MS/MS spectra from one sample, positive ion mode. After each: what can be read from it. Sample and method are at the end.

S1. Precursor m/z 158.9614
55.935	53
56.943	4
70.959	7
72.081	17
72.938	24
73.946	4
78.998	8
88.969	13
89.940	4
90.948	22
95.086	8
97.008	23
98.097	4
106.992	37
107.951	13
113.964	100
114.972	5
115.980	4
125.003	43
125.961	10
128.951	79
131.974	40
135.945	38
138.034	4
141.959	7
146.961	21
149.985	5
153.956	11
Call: Reads as inorganic or metal-containing ion. Retention 2.7 min.

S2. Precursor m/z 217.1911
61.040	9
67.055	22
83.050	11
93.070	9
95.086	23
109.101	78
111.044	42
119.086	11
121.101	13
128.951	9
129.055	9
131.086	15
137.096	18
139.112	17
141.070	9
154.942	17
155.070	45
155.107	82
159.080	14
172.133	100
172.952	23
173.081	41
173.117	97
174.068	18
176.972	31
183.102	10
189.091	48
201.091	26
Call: Best ion formula, uncertain: C11H25N2O2+. This ion alone may not settle the call. Some main peaks are unassigned, so the spectrum may be mixed. Retention 2.7 min.

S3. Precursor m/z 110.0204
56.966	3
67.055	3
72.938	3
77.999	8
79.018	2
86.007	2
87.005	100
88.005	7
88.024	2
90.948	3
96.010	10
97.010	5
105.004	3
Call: Reads as magnesium adduct ion (MgC2H4N3O+). A better scan would help confirm this. Retention 2.7 min.

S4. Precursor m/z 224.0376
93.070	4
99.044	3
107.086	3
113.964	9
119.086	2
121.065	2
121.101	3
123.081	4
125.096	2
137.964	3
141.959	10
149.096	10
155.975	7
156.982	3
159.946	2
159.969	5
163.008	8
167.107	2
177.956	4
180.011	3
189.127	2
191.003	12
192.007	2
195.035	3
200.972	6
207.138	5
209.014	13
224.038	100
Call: Ion C10H10NO3S+, likely [M+H]+ of C10H9NO3S; structure open. Retention 2.7 min.

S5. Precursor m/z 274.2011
55.055	10	C4H7+
67.055	8	C5H7+
71.086	17	C5H11+
76.022	12
79.055	19	C6H7+
81.070	9	C6H9+
93.070	29	C7H9+
95.086	10	C7H11+
97.029	9	C5H5O2+
99.044	35	C5H7O2+
99.081	11	C6H11O+
107.086	63	C8H11+
108.089	11
109.101	12	C8H13+
111.044	16	C6H7O2+
117.070	19	C9H9+
120.081	16	C8H10N+
122.027	47
132.011	66
135.081	100	C9H11O+
136.084	9
153.091	63
169.086	8
170.117	11	C9H16NO2+
193.122	12	C12H17O2+ (loss of C2H11NO2)
228.105	20
239.128	9
256.100	19
Call: Best ion formula, uncertain: C14H28NO4+. A better scan would help confirm this. Retention 2.8 min.

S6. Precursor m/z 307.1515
59.050	2	C3H7O+
71.050	2	C4H7O+
83.050	3	C5H7O+
84.045	3
84.992	1	C3HO3+
97.065	3	C6H9O+
99.045	5	C5H7O2+
101.060	2	C5H9O2+
107.086	2	C8H11+
109.065	3	C7H9O+
111.081	2	C7H11O+
123.081	4	C8H11O+
127.075	2	C7H11O2+
130.050	3
135.081	2	C9H11O+
135.880	2
137.096	2	C9H13O+
141.091	2	C8H13O2+
145.101	2	C11H13+
167.068	6	C7H12NaO3+
200.191	1
235.073	2
289.141	5	C15H22NaO4+ (loss of H2O)
298.774	2
307.151	100	precursor
Call: Best ion formula, uncertain: C15H24NaO5+. A better scan would help confirm this. Retention 2.8 min.

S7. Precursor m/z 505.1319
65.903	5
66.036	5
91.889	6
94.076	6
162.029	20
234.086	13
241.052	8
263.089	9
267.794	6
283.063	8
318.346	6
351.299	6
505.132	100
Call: Composition C22H26NaO12+; not identified further. This ion alone may not settle the call. Retention 2.8 min.

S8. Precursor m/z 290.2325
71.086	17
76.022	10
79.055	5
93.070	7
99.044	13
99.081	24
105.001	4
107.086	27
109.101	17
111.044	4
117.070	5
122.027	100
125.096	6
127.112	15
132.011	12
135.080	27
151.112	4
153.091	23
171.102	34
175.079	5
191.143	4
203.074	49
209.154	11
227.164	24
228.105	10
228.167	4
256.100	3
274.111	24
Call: Ion C15H32NO4+, likely [M+NH4]+ of C15H28O4; structure open. Some main peaks are unassigned, so the spectrum may be mixed. Retention 2.8 min.

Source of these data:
Species: Homo sapiens
MS platform: Q Exactive
Study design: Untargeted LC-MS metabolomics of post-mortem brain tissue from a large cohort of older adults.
Material: brain tissue
Project: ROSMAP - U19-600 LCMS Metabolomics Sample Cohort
Tags: brain
